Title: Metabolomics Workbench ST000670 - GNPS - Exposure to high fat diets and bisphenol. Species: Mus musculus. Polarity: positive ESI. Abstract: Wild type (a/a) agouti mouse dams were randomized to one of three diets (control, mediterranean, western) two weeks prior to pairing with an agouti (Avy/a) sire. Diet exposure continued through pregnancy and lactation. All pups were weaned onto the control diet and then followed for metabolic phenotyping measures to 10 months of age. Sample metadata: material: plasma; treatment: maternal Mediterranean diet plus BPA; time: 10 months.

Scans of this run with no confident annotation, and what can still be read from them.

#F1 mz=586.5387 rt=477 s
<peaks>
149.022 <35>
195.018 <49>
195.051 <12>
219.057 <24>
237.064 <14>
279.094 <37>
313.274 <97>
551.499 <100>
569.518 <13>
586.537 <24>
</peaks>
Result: Tentative composition C35H72NO5+. Likely class: Glycerolipids.
Peaks: 313.274: C19H37O3+ | 551.499: C35H67O4+ (H2O + NH3 lost) | 569.518: C35H69O5+ (NH3 lost) | 586.537: C35H72NO5+ precursor

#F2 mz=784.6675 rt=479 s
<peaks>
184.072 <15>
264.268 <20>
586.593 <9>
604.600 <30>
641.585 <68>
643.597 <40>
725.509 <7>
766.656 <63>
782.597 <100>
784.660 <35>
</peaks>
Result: Composition C46H90NO8+; not identified further.
Peaks: 264.268: C18H34N+ | 586.593: C40H76NO+ (C6H14O7 lost) | 604.600: C40H78NO2+ (C6H12O6 lost) | 641.585: C43H77O3+ (C3H13NO5 lost) | 643.597: C43H79O3+ (C3H11NO5 lost) | 766.656: C46H88NO7+ (H2O lost) | 784.660: C46H90NO8+ precursor

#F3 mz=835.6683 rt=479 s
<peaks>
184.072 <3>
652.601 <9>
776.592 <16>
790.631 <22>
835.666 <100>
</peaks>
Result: Ion C47H93N2NaO6P+, likely [M+Na]+ of C47H93N2O6P; structure open. Likely class: Sphingolipids.
Peaks: 776.592: C44H84NNaO6P+ (C3H9N lost) | 835.666: C47H93N2NaO6P+ precursor

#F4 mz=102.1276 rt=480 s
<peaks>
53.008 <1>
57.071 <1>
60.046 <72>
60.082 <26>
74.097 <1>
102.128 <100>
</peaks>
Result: Ion C6H16N+, likely [M+H]+ of C6H15N; structure open.

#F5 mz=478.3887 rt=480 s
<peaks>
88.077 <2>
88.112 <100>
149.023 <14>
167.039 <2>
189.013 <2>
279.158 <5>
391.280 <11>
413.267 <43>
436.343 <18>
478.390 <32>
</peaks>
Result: Tentative composition C29H52NO4+. A better scan would help confirm this.
Peaks: 88.112: C5H14N+ | 149.023: C8H5O3+ | 279.158: C16H23O4+ (C13H29N lost) | 436.343: C26H46NO4+ (C3H6 lost) | 478.390: C29H52NO4+ precursor

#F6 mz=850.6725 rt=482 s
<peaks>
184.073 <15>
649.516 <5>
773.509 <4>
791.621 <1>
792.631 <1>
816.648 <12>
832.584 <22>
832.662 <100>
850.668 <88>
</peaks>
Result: Ion C50H93NO7P+, likely [M+H]+ of C50H92NO7P; structure open.
Peaks: 184.073: C5H15NO4P+ | 649.516: C36H74O7P+ | 832.662: C50H91NO6P+ (H2O lost) | 850.668: C50H93NO7P+ precursor

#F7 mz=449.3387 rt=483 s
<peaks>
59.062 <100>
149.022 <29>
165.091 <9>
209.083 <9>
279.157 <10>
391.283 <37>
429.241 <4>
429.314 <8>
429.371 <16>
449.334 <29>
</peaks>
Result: Ranked ion formulas (unconfirmed): C26H45N2O4+, score 0.54. Top candidate: [M+H]+ of C26H44N2O4. Assuming C26H45N2O4+: main product ions: 391.283 C24H39O4+, 279.157 C16H23O4+, 165.091 C10H13O2+, 149.022 C8H5O3+, 59.062 C2H7N2+. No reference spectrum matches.

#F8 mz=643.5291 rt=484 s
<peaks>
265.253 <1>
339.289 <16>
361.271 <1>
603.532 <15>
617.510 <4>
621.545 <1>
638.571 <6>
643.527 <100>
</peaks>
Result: Tentative composition C39H72NaO5+.

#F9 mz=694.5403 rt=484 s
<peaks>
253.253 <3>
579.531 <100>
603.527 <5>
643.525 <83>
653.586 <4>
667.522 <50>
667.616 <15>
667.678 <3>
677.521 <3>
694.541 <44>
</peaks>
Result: Tentative composition C37H77NO8P+.

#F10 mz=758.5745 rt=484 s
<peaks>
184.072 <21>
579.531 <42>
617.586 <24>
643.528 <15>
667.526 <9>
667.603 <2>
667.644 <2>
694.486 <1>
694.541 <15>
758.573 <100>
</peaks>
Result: Likely the lipid PC 34:2 (C42H80NO8P, [M+H]+). A better scan would help confirm this.
Peaks: 184.072: C5H15NO4P+ | 617.586: C41H77O3+ (CH4NO5P lost) | 643.528: C41H71O5+ (CH10NO3P lost) | 667.526: C36H76O8P+ (C6H5N lost) | 694.541: C37H77NO8P+ (C5H4 lost) | 758.573: C42H81NO8P+ precursor

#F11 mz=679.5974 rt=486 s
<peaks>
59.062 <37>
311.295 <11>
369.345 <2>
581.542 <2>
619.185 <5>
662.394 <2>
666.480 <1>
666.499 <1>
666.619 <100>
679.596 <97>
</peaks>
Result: Likely inorganic or metal-containing ion. A better scan would help confirm this.

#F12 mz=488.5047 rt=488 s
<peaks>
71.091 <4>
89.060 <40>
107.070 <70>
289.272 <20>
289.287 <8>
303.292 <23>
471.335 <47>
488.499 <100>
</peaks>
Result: Ion C30H66NO3+, likely [M+NH4]+ of C30H62O3; structure open. Likely class: Organooxygen compounds.
Possible structures for C30H62O3 [M+NH4]+ (probability): 1-[2-(2-tridecoxyethoxy)ethoxy]tridecane, CCCCCCCCCCCCCOCCOCCOCCCCCCCCCCCCC 0.22 | 1-[2-(2-dodecoxyethoxy)ethoxy]tetradecane, CCCCCCCCCCCCCCOCCOCCOCCCCCCCCCCCC 0.09 | CCCCCCCCCCCCCCCCCCCCCCCCCCOCCOCCO (in silico) 0.04 | none of these 0.65
Peaks: 107.070: C4H11O3+ | 289.272: C17H37O3+ (C13H29N lost) | 303.292: C18H39O3+ (C12H27N lost) | 488.499: C30H66NO3+ precursor

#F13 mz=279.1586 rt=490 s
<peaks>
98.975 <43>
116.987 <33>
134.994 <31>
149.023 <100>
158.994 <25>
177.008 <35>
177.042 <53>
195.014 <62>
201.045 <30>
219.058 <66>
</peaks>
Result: Composition C16H23O4+; not identified further. Possibly formed in the source. Some main peaks are unassigned, so the spectrum may be mixed.

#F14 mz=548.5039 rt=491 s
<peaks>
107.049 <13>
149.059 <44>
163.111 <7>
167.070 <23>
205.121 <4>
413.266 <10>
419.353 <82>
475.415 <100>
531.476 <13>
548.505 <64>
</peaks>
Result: Likely Irganox 1076, CCCCCCCCCCCCCCCCCCOC(=O)CCc1cc(C(C)(C)C)c(O)c(C(C)(C)C)c1 or a close isomer (C35H62O3, [M+NH4]+). Likely class: Fatty Acyls.
Possible structures for C35H62O3 [M+NH4]+ (probability): Irganox 1076, CCCCCCCCCCCCCCCCCCOC(=O)CCc1cc(C(C)(C)C)c(O)c(C(C)(C)C)c1 0.77 | octadecyl 3-(2,3-ditert-butyl-4-hydroxyphenyl)propanoate, CCCCCCCCCCCCCCCCCCOC(=O)CCc1ccc(O)c(C(C)(C)C)c1C(C)(C)C 0.03 | none of these 0.20
Peaks: 107.049: C7H7O+ | 149.059: C9H9O2+ | 163.111: C11H15O+ | 167.070: C9H11O3+ | 419.353: C27H47O3+ (C8H19N lost) | 475.415: C31H55O3+ (C4H11N lost) | 531.476: C35H63O3+ (NH3 lost) | 548.505: C35H66NO3+ precursor

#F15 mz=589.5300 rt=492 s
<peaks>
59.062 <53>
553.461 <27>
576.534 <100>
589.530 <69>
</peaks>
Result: Composition C37H69N2O3+; not identified further. Another ion of the same compound would help confirm this. Some main peaks are unassigned, so the spectrum may be mixed.

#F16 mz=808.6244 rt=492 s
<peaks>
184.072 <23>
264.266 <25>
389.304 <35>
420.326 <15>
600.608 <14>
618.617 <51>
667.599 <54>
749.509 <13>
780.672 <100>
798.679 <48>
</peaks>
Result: Composition C47H87NO7P+; not identified further. Likely class: Glycerophospholipids. A better scan would help confirm this.
Peaks: 184.072: C5H15NO4P+ | 264.266: C18H34N+ | 389.304: C25H41O3+ | 600.608: C41H78NO+ | 618.617: C41H80NO2+ (C6H7O5P lost) | 667.599: C45H79O3+ (C2H8NO4P lost)

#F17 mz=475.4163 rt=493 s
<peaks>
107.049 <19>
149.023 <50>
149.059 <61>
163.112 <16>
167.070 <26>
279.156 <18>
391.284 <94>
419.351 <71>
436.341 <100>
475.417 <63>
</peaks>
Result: Composition C31H55O3+; not identified further.

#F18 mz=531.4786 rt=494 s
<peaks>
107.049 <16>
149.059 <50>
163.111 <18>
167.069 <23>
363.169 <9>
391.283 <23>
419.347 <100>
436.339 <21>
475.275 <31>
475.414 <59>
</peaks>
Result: Tentative composition C35H63O3+. A better scan would help confirm this. Some main peaks are unassigned, so the spectrum may be mixed.

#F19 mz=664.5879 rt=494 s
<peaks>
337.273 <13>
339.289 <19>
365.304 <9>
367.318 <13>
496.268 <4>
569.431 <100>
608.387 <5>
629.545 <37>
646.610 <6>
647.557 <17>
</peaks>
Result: Composition C41H78NO5+; not identified further.

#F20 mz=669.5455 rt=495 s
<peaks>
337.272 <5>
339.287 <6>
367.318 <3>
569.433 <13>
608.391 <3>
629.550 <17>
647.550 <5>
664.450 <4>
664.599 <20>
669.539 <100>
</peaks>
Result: Composition C41H74NaO5+; not identified further.

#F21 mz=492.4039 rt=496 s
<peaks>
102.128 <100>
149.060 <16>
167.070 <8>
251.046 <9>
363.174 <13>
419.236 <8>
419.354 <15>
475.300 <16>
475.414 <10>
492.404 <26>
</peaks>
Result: Tentative composition C30H54NO4+.
Peaks: 102.128: C6H16N+ | 149.060: C9H9O2+ | 167.070: C9H11O3+ | 419.354: C27H47O3+ (C3H7NO lost) | 492.404: C30H54NO4+ precursor

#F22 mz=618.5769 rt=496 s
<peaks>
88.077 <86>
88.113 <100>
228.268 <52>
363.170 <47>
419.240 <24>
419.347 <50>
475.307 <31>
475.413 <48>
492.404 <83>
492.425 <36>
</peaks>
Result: Low-mass fragments fit 88.113 C5H14N+, 88.077 C4H10NO+. No formula scored well. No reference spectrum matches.

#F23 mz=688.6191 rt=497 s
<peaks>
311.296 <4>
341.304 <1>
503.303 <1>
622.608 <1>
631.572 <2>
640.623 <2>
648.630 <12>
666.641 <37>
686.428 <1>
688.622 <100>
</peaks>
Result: Composition C42H83NNaO4+; not identified further. Another ion of the same compound would help confirm this.

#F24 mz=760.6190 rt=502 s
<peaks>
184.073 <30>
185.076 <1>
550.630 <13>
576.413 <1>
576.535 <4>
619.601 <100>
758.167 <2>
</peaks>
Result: Tentative composition C43H87NO7P+. Likely class: Glycerophospholipids.
Peaks: 184.073: C5H15NO4P+ | 550.630: C38H80N+ | 576.535: C37H70NO3+ (C6H17O4P lost) | 619.601: C41H79O3+ (C2H8NO4P lost)

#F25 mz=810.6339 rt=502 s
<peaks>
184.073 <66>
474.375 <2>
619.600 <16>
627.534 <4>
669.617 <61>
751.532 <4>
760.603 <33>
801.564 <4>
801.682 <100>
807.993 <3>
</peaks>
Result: Tentative composition C47H89NO7P+. Likely class: Glycerophospholipids. A better scan would help confirm this.
Peaks: 184.073: C5H15NO4P+ | 619.600: C41H79O3+ (C6H10NO4P lost) | 627.534: C41H71O4+ (C6H18NO3P lost) | 669.617: C45H81O3+ (C2H8NO4P lost)

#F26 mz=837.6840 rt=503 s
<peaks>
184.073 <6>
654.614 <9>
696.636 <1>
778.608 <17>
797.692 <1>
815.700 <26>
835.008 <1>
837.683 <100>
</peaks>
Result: Tentative composition C47H95N2NaO6P+.
Peaks: 778.608: C44H86NNaO6P+ (C3H9N lost) | 837.683: C47H95N2NaO6P+ precursor

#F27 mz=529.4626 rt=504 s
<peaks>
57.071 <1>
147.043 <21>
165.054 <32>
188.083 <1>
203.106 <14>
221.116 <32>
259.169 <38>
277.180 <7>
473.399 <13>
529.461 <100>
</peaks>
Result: [M+H]+ of C35H60O3; a weak lead is CCCCCCCCCCCCCCCCCCOC(=O)C=Cc1cc(C(C)(C)C)c(O)c(C(C)(C)C)c1 or something close to it. Likely class: Fatty Acyls.
Possible structures for C35H60O3 [M+H]+ (probability): CCCCCCCCCCCCCCCCCCOC(=O)C=Cc1cc(C(C)(C)C)c(O)c(C(C)(C)C)c1 0.69 | none of these 0.31
Peaks: 147.043: C9H7O2+ | 165.054: C9H9O3+ | 203.106: C13H15O2+ | 221.116: C13H17O3+ | 259.169: C17H23O2+ | 277.180: C17H25O3+ | 473.399: C31H53O3+ (C4H8 lost) | 529.461: C35H61O3+ precursor

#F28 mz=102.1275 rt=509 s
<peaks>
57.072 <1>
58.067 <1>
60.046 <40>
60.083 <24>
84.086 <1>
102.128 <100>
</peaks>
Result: Tentative composition C6H16N+.

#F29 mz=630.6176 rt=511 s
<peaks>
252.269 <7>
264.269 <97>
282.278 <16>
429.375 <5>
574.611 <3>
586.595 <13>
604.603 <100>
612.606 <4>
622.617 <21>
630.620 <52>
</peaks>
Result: Tentative composition C42H80NO2+. A better scan would help confirm this.
Peaks: 252.269: C17H34N+ | 264.269: C18H34N+ | 282.278: C18H36NO+ | 586.595: C40H76NO+ (C2H4O lost) | 604.603: C40H78NO2+ (C2H2 lost) | 612.606: C42H78NO+ (H2O lost) | 630.620: C42H80NO2+ precursor

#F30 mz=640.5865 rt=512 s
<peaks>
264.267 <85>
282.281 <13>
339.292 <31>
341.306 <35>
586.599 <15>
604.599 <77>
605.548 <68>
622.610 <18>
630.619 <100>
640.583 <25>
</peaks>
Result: Composition C39H78NO5+; not identified further. Likely class: Glycerolipids.
Peaks: 264.267: C18H34N+ | 282.281: C18H36NO+ | 341.306: C21H41O3+ | 605.548: C39H73O4+ (H2O + NH3 lost) | 640.583: C39H78NO5+ precursor

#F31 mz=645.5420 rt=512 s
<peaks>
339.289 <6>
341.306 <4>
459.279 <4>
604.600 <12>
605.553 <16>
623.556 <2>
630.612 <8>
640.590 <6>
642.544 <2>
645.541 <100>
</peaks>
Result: Ion C39H74NaO5+, likely [M+Na]+ of C39H74O5; structure open.

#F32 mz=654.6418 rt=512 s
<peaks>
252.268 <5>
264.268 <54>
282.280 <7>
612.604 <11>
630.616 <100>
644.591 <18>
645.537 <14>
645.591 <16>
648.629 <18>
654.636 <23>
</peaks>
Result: Composition C41H84NO4+; not identified further. A better scan would help confirm this. Some main peaks are unassigned, so the spectrum may be mixed.

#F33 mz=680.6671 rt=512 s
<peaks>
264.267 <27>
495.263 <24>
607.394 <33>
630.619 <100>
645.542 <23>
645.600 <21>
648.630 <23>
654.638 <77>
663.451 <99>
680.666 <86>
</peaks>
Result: Likely inorganic or metal-containing ion. A better scan would help confirm this.

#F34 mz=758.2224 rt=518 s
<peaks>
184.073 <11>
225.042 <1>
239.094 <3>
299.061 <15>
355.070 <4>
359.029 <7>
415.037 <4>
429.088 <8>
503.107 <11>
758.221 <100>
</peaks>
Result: Likely siloxane background ion.
